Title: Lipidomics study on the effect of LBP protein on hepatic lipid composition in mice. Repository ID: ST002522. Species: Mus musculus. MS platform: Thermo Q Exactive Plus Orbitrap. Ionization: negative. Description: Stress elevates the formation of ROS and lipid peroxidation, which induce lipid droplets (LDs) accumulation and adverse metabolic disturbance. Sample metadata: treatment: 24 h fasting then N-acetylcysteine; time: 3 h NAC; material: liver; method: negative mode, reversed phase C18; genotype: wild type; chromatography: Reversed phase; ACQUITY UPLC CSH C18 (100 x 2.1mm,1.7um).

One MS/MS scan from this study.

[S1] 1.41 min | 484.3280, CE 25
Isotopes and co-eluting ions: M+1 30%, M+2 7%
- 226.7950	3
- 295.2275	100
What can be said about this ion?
A weak lead: CAR 18:2;O, C25H45NO5, [M+HCOO]-.
Annotated peaks: m/z 295.2275 C18H31O3- (loss of C8H15NO4)
